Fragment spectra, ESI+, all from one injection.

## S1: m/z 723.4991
597.490 100 C39H65O4+
598.495 44
551.506 28 C35H67O4+
148.998 16
720.468 13
599.501 12
337.274 10 C21H37O3+
335.259 9 C21H35O3+
552.508 9
183.041 9
135.118 8
594.463 8
261.223 8
263.238 8 C18H31O+
Annotation?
Likely formula C41H71O8P ([M+H]+, ion C41H72O8P+). This scan alone may not settle the call. Retention time: 10.3 min.
Candidates for C41H71O8P [M+H]+, with the chance of each: CCC=CCC=CCC=CCCCCCCCC(=O)OC(COC(=O)CCCCCCCC=CCC=CCCCCC)COP(=O)(O)OCC (40%); CCC=CCC=CCC=CCCCCCCCCCC(=O)OC(COC(=O)CCCCCCCC=CCC=CCCC)COP(=O)(O)OCC (6%); other (54%)

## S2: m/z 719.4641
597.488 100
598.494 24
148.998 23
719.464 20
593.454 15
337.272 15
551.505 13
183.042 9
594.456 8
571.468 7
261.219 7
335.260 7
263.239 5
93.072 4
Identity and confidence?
Tentative composition C39H69NaO8P+. Retention time: 10.5 min.

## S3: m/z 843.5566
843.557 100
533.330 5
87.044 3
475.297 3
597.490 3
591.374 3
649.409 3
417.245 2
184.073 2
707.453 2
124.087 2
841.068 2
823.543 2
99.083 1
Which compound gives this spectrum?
Small ions: 124.087 C6H10N3+, 87.044 C4H7O2+. Retention time: 10.8 min.

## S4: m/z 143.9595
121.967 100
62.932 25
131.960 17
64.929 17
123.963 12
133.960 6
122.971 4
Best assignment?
Likely inorganic or metal-containing ion. Retention time: 11.2 min.

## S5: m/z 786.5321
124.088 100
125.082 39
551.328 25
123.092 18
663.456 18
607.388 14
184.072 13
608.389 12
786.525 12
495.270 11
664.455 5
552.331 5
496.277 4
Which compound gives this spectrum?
Small ions: 125.082 C5H9N4+, 123.092 C7H11N2+. Retention time: 11.8 min.

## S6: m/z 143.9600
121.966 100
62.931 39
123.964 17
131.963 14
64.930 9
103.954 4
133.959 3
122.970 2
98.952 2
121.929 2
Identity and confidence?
Likely inorganic or metal-containing ion. Retention time: 12.9 min.

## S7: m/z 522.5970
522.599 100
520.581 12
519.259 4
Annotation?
The ion is C36H76N+. This scan alone may not settle the call. Retention time: 12.9 min.

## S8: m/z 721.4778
721.478 100 C39H71NaO8P+ (precursor)
148.998 74 C2H7NaO4P+
595.470 67
596.474 29
573.487 27
719.462 24
551.501 22 C33H68NaO4+
599.500 16 C37H68NaO4+
465.238 15 C23H39NaO6P+
577.519 15
623.496 14
601.522 13
718.453 11
578.521 10
Annotation?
Likely formula C39H71O8P ([M+Na]+, ion C39H71NaO8P+). Retention time: 13.1 min.
Candidates for C39H71O8P [M+Na]+, with the chance of each: CCC=CCC=CCC=CCCCCCCCC(=O)OC(COC(=O)CCCCCCCCCCCCCCC)COP(=O)(O)OCC (14%); CCCCCC=CCC=CCC=CCCCCCCC(=O)OC(COC(=O)CCCCCCCCCCCCC)COP(=O)(O)OCC (in silico) (3%); other (83%)

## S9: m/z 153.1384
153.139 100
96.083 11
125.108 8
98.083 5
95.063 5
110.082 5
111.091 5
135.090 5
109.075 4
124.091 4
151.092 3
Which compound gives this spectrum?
The ion is C9H17N2+. Retention time: 13.2 min.

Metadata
Source given for the study: food metagenome
Mass spectrometer: maXis
Method: C18 RP-UHPLC, maXis Impact QTOF, positive mode
Material: pineapple
Treatment: raw
Extract: ethanol
Dataset: Qiime2 Metabolomics Plugin - Tutorial - Categorical Data
Accession: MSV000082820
